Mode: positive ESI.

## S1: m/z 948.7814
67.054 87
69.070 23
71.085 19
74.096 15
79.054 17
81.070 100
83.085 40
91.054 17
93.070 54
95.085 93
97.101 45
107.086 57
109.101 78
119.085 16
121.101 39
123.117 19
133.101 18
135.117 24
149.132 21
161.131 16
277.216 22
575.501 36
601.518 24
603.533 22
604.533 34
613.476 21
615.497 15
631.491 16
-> Low-mass fragments fit 149.132 C11H17+, 135.117 C10H15+, 133.101 C10H13+, 123.117 C9H15+, 121.101 C9H13+, 119.085 C9H11+, 109.101 C8H13+, 107.086 C8H11+, 97.101 C7H13+, 95.085 C7H11+, 93.070 C7H9+, 91.054 C7H7+, 83.085 C6H11+, 81.070 C6H9+, 79.054 C6H7+, 74.096 C4H12N+, 71.085 C5H11+, 69.070 C5H9+, 67.054 C5H7+. Possible markers: 91.054 (benzyl or tropylium). RT 11.7 min.

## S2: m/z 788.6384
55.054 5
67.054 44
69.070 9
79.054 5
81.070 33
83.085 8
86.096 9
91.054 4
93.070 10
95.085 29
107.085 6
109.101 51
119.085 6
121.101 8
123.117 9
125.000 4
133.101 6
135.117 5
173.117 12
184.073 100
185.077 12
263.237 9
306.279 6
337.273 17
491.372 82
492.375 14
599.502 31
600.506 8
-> Low-mass fragments fit 173.117 C9H17O3+, 135.117 C10H15+, 133.101 C10H13+, 123.117 C9H15+, 121.101 C9H13+, 119.085 C9H11+, 109.101 C8H13+, 107.085 C8H11+, 95.085 C7H11+, 93.070 C7H9+, 86.096 C5H12N+, 83.085 C6H11+, 81.070 C6H9+, 79.054 C6H7+, 69.070 C5H9+, 67.054 C5H7+. RT 12.0 min.

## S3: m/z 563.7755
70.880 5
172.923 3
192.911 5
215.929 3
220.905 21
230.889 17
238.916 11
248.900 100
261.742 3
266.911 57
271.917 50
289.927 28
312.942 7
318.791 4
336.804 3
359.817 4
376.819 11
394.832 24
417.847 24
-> Reads as inorganic or metal-containing ion. Confidence 0.80. RT 12.3 min.

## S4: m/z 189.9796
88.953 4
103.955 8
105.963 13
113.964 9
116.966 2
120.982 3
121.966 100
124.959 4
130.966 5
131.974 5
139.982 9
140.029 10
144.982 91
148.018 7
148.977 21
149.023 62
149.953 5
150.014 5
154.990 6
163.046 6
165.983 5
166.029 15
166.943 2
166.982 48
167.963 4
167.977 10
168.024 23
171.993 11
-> Reads as inorganic or metal-containing ion. Confidence 0.80. RT 12.2 min.

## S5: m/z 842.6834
67.054 45 C5H7+
69.070 24 C5H9+
79.054 36 C6H7+
81.070 65 C6H9+
83.085 30 C6H11+
91.054 17 C7H7+
93.070 53 C7H9+
95.085 54 C7H11+
105.070 18 C8H9+
107.085 21 C8H11+
109.101 29 C8H13+
119.085 18 C9H11+
121.101 16 C9H13+
129.070 9 C10H9+
133.101 8 C10H13+
135.117 19 C10H15+
147.116 31 C11H15+
149.132 8 C11H17+
161.132 17 C12H17+
171.117 28 C13H15+
189.127 8 C13H17O+
207.138 35 C13H19O2+
281.175 9 C16H25O4+
543.405 98 C34H55O5+
544.409 27
545.419 100 C34H57O5+
546.425 22
601.518 44 C39H69O4+
-> Ion C52H92NO7+, likely [M+NH4]+ of C52H88O7; structure open. Confidence 0.76. RT 12.0 min.

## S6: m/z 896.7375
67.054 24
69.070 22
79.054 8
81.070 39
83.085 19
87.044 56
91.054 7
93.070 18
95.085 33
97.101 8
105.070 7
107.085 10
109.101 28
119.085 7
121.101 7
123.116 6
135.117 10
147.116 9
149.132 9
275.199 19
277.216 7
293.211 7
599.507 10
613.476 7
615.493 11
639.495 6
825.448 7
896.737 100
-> Ion formula probably C55H100NaO7+. RT 11.7 min.

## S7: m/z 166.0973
59.061 2
83.024 3
83.060 14 C4H7N2+ loss of C4H5NO
97.076 2
107.060 5 C6H7N2+ loss of C2H5NO
109.076 3
122.071 7 C6H8N3+ loss of C2H4O
124.051 2
124.087 100 C6H10N3+ loss of C2H2O
125.082 61
125.090 10
126.102 4
148.086 5 C8H10N3+ loss of H2O
150.102 3
166.097 28 C8H12N3O+ (precursor)
-> Ion C8H12N3O+, likely [M+H]+ of C8H11N3O; structure open. Confidence 0.90. RT 11.6 min.
Chance of each structure for C8H11N3O [M+H]+: N-(2,5-dimethylpyrimidin-4-yl)acetamide, CC(=O)Nc1nc(C)ncc1C (in silico), p=9%; CC(=O)Nc1cnc(C)nc1C (in silico), p=4%; CC(=O)Nc1nc(C)cnc1C (in silico), p=4%; not listed, p=83%

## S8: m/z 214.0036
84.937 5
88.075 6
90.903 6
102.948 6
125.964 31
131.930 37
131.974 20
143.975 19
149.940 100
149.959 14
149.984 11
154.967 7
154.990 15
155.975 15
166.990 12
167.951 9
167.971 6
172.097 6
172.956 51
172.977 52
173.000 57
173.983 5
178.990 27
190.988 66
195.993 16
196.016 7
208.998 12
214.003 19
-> Reads as inorganic or metal-containing ion. Confidence 0.80. RT 12.4 min.

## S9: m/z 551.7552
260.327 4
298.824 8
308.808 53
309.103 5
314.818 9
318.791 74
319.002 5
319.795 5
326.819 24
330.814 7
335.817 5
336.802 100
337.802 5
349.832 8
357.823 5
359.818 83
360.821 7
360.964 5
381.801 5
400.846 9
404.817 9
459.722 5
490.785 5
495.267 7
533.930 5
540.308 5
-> Reads as inorganic or metal-containing ion. Confidence 0.80. RT 12.3 min.

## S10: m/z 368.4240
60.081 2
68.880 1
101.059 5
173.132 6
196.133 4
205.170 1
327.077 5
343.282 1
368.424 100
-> Ion formula probably C25H54N+. This scan alone may not settle the call. RT 11.6 min.

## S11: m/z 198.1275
74.096 13
91.054 100 C7H7+ loss of C7H9N
92.057 4
100.076 4
106.065 4
110.071 3
125.023 5
137.060 3
142.049 5
153.091 8
155.092 4
157.133 3
158.154 12
179.092 3
180.101 3
181.085 4
181.101 9 C14H13+ loss of NH3
198.128 21 C14H16N+ (precursor)
-> Ion formula C14H16N+; adduct and structure open. This scan alone may not settle the call. Confidence 0.98. RT 11.7 min.

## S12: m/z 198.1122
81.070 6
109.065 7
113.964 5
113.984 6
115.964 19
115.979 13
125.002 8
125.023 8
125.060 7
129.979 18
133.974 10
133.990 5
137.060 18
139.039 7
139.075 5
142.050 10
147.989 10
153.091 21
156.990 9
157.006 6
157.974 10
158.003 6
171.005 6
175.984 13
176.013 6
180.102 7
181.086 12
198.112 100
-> Ion formula C10H16NO3+; adduct and structure open. RT 12.4 min.

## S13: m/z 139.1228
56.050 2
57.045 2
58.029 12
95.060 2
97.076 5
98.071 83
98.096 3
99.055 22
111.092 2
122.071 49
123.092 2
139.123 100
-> Ion formula probably C8H15N2+. This spectrum alone may not be enough to confirm it. Much of the strong signal is not assigned to this ion. RT 11.6 min.

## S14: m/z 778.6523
57.070 4
59.049 18 C3H7O+
67.054 12 C5H7+
69.070 13 C5H9+
81.070 17 C6H9+
83.085 12 C6H11+
93.070 3
95.085 77 C7H11+
96.089 2
97.101 11 C7H13+
99.081 2
107.086 3
109.101 9 C8H13+
111.117 3
117.091 4
121.101 9 C9H13+
123.080 2
135.117 10 C10H15+
141.091 3
149.132 3
159.101 8 C8H15O3+
247.243 2
265.252 8 C18H33O+
339.286 3
479.372 100 C29H51O5+
480.375 17
603.535 26 C39H71O4+ loss of C8H17NO3
604.537 7
-> Ion formula probably C47H88NO7+. RT 11.8 min.

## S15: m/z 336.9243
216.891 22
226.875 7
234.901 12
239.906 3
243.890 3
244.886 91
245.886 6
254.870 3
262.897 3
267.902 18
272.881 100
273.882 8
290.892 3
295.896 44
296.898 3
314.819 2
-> Reads as inorganic or metal-containing ion. Confidence 0.65. RT 12.5 min.

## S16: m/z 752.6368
57.070 21 C4H9+
59.050 4
67.054 14 C5H7+
69.070 8 C5H9+
71.086 19 C5H11+
81.070 17 C6H9+
83.086 19 C6H11+
85.101 9 C6H13+
95.085 96 C7H11+
97.101 9 C7H13+
109.101 6 C8H13+
117.091 4
121.101 8 C9H13+
135.116 5 C10H15+
159.101 16 C8H15O3+
234.081 4
334.137 5
407.911 4
453.358 51 C27H49O5+
479.372 100 C29H51O5+
480.375 9
527.163 4
577.521 42
578.522 7
593.811 5
712.834 5
-> Ion formula probably C45H86NO7+. RT 11.8 min.

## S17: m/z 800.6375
57.034 11 C3H5O+
67.054 34 C5H7+
71.086 6 C5H11+
79.054 22 C6H7+
81.070 43 C6H9+
83.085 19 C6H11+
91.054 11 C7H7+
93.070 39 C7H9+
95.085 49 C7H11+
97.101 6 C7H13+
107.085 17 C8H11+
109.101 19 C8H13+
119.085 10 C9H11+
121.101 23 C9H13+
123.117 12 C9H15+
133.101 10 C10H13+
135.117 12 C10H15+
147.117 15 C11H15+
207.138 12 C13H19O2+
263.237 6 C18H31O+
503.372 100 C31H51O5+
504.375 18
519.402 16
520.406 6
543.403 21 C32H56NaO5+
544.407 14
575.501 10
599.502 12
-> Ion formula probably C47H87NNaO7+. Another ion of the same compound would help confirm this. Confidence 0.76. RT 11.9 min.

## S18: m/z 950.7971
67.054 65 C5H7+
69.070 41 C5H9+
71.086 27 C5H11+
79.054 22 C6H7+
81.070 100 C6H9+
83.086 43 C6H11+
93.070 46 C7H9+
95.085 95 C7H11+
97.101 36 C7H13+
107.085 33 C8H11+
109.101 52 C8H13+
121.101 34 C9H13+
133.101 28 C10H13+
135.117 41 C10H15+
149.133 29 C11H17+
161.132 15 C12H17+
277.215 44 C18H29O2+
339.290 23 C21H39O3+
491.371 13 C30H51O5+
493.389 66 C30H53O5+
533.420 53 C33H57O5+
603.535 41 C39H71O4+
615.493 46
616.498 28
617.513 27 C39H69O5+
639.496 13
669.470 28
671.486 39
-> Ion formula probably C57H108NO9+. RT 11.9 min.

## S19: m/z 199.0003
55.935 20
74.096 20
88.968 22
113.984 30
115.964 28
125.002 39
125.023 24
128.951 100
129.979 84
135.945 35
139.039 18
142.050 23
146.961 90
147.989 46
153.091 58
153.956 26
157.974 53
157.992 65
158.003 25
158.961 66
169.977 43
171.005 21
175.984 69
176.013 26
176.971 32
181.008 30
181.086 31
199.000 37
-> Reads as inorganic or metal-containing ion. Confidence 0.80. RT 12.4 min.

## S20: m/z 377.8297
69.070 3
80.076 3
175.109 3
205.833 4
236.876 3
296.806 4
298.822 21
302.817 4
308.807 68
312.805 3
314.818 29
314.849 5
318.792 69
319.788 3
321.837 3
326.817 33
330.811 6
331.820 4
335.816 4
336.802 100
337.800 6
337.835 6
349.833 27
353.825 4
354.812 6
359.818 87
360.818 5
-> Reads as inorganic or metal-containing ion. Confidence 0.80. RT 12.3 min.

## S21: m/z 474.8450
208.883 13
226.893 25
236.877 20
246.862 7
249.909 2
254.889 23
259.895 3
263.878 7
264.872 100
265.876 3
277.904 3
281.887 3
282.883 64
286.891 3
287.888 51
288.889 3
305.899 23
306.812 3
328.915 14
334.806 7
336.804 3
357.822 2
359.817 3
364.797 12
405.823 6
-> Reads as inorganic or metal-containing ion. Confidence 0.80. RT 12.3 min.

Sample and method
Acquired on: Q Exactive
Study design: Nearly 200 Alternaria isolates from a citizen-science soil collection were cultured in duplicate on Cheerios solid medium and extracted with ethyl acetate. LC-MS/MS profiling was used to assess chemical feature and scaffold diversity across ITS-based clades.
Run type: blank
Method: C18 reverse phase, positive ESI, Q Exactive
Title: Chemical and Genetic Fungal Diversity
